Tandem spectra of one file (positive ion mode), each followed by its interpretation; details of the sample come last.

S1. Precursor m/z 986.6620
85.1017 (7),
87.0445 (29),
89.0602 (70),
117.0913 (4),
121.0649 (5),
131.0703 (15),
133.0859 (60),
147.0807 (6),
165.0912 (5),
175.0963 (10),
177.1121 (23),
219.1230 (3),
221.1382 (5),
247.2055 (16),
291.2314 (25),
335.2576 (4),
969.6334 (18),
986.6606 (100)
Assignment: Low-mass fragments fit 133.0859 C6H13O3+, 131.0703 C6H11O3+, 121.0649 C8H9O+, 117.0913 C6H13O2+, 89.0602 C4H9O2+, 87.0445 C4H7O2+, 85.1017 C6H13+. RT 7.0 min.

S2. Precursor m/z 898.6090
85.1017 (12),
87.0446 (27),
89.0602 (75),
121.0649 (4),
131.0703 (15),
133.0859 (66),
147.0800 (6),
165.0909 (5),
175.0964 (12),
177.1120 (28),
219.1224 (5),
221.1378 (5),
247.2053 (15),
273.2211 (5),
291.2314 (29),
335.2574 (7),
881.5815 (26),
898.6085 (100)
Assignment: Low-mass fragments fit 133.0859 C6H13O3+, 131.0703 C6H11O3+, 121.0649 C8H9O+, 89.0602 C4H9O2+, 87.0446 C4H7O2+, 85.1017 C6H13+. RT 7.0 min.

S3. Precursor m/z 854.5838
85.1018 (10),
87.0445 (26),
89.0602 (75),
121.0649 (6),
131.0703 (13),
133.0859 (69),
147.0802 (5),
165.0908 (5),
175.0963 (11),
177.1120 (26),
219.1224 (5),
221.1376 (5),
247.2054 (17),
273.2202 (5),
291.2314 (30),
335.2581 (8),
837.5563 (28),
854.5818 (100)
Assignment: Low-mass fragments fit 133.0859 C6H13O3+, 131.0703 C6H11O3+, 121.0649 C8H9O+, 89.0602 C4H9O2+, 87.0445 C4H7O2+, 85.1018 C6H13+. RT 7.0 min.

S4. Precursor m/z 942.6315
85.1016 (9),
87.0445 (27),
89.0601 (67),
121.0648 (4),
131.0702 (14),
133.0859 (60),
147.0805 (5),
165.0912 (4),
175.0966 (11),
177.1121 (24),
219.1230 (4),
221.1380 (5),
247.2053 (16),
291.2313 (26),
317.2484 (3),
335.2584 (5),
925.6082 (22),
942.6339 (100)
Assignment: Low-mass fragments fit 133.0859 C6H13O3+, 131.0702 C6H11O3+, 121.0648 C8H9O+, 89.0601 C4H9O2+, 87.0445 C4H7O2+, 85.1016 C6H13+. RT 7.0 min.

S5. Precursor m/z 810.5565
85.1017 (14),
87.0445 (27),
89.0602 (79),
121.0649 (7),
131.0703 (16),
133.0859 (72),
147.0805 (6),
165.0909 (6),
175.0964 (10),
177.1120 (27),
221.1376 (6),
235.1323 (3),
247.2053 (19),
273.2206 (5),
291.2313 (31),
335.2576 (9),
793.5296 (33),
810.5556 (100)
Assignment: Low-mass fragments fit 133.0859 C6H13O3+, 131.0703 C6H11O3+, 121.0649 C8H9O+, 89.0602 C4H9O2+, 87.0445 C4H7O2+, 85.1017 C6H13+. RT 7.0 min.

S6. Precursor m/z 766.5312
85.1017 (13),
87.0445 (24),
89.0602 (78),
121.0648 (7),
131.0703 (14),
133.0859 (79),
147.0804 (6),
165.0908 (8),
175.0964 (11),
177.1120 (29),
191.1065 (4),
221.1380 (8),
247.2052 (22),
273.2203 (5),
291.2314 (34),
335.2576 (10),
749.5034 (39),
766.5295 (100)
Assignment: Low-mass fragments fit 133.0859 C6H13O3+, 131.0703 C6H11O3+, 121.0648 C8H9O+, 89.0602 C4H9O2+, 87.0445 C4H7O2+, 85.1017 C6H13+. RT 7.0 min.

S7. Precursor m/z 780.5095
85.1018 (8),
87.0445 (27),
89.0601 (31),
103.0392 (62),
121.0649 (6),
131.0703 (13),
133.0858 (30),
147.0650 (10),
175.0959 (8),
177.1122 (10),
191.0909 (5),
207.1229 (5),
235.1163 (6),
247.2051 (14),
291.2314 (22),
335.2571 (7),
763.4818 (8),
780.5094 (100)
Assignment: Low-mass fragments fit 133.0858 C6H13O3+, 131.0703 C6H11O3+, 121.0649 C8H9O+, 103.0392 C4H7O3+, 89.0601 C4H9O2+, 87.0445 C4H7O2+, 85.1018 C6H13+. RT 7.1 min.

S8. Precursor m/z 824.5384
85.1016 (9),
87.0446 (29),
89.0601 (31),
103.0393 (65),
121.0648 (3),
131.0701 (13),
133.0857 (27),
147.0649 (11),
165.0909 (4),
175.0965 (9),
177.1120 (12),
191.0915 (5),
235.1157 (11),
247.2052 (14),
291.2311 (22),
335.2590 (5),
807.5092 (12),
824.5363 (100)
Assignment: Low-mass fragments fit 103.0393 C4H7O3+, 89.0601 C4H9O2+, 87.0446 C4H7O2+, 85.1016 C6H13+. RT 7.1 min.

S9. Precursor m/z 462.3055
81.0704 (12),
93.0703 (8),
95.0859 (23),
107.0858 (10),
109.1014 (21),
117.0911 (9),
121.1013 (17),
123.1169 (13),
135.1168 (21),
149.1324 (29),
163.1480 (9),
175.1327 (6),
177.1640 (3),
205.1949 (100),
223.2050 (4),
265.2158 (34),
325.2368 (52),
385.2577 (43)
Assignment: Low-mass fragments fit 163.1480 C12H19+, 149.1324 C11H17+, 135.1168 C10H15+, 123.1169 C9H15+, 121.1013 C9H13+, 117.0911 C6H13O2+, 109.1014 C8H13+, 107.0858 C8H11+, 95.0859 C7H11+, 93.0703 C7H9+, 81.0704 C6H9+. RT 7.1 min.

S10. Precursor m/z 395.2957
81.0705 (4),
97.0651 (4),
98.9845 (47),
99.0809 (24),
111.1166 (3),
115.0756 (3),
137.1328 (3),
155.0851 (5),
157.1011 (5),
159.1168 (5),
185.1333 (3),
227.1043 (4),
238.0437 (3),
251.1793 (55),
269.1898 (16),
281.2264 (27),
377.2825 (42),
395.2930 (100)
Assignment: Low-mass fragments fit 159.1168 C12H15+, 157.1011 C12H13+, 155.0851 C12H11+, 137.1328 C10H17+, 115.0756 C6H11O2+, 111.1166 C8H15+, 99.0809 C6H11O+, 97.0651 C6H9O+, 81.0705 C6H9+. RT 7.1 min.

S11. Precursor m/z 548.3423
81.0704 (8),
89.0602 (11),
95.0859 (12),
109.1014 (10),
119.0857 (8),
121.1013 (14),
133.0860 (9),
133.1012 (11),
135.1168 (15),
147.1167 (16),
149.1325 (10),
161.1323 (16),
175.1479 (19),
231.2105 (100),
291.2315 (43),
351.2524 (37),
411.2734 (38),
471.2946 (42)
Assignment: Low-mass fragments fit 161.1323 C12H17+, 149.1325 C11H17+, 147.1167 C11H15+, 135.1168 C10H15+, 133.1012 C10H13+, 133.0860 C6H13O3+, 121.1013 C9H13+, 119.0857 C9H11+, 109.1014 C8H13+, 95.0859 C7H11+, 89.0602 C4H9O2+, 81.0704 C6H9+. RT 7.1 min.

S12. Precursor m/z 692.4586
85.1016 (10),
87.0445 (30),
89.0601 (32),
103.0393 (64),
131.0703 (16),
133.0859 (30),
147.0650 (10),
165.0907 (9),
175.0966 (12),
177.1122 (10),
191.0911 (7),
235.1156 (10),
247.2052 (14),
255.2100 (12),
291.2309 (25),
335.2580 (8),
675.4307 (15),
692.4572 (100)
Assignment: Low-mass fragments fit 133.0859 C6H13O3+, 131.0703 C6H11O3+, 103.0393 C4H7O3+, 89.0601 C4H9O2+, 87.0445 C4H7O2+, 85.1016 C6H13+. RT 7.1 min.

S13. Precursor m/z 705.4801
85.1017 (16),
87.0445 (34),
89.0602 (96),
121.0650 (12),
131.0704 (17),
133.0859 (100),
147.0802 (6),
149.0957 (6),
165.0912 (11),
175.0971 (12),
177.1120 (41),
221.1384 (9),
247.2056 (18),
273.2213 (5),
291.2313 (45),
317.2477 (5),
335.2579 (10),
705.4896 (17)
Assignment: Low-mass fragments fit 133.0859 C6H13O3+, 131.0704 C6H11O3+, 121.0650 C8H9O+, 89.0602 C4H9O2+, 87.0445 C4H7O2+, 85.1017 C6H13+. RT 7.1 min.

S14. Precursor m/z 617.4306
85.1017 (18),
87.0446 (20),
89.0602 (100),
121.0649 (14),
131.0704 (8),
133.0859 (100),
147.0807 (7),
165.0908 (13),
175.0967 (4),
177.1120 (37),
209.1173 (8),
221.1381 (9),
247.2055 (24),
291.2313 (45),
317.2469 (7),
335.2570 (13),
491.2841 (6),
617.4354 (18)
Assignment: Low-mass fragments fit 133.0859 C6H13O3+, 131.0704 C6H11O3+, 121.0649 C8H9O+, 89.0602 C4H9O2+, 87.0446 C4H7O2+, 85.1017 C6H13+. RT 7.1 min.

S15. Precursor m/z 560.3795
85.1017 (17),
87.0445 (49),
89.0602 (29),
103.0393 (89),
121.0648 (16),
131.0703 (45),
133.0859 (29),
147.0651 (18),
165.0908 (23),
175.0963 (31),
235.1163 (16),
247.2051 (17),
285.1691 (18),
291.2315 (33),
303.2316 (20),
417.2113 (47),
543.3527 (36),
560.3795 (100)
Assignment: Low-mass fragments fit 133.0859 C6H13O3+, 131.0703 C6H11O3+, 121.0648 C8H9O+, 103.0393 C4H7O3+, 89.0602 C4H9O2+, 87.0445 C4H7O2+, 85.1017 C6H13+. RT 7.1 min.

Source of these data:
Organism or sample type: Homo sapiens
Mass spectrometer: Q Exactive
Study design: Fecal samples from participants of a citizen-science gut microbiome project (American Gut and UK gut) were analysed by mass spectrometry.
Material: feces
Method: Q Exactive
Title: AMG SeedGrant
Keywords: fecal, American gut, uk gut
Repository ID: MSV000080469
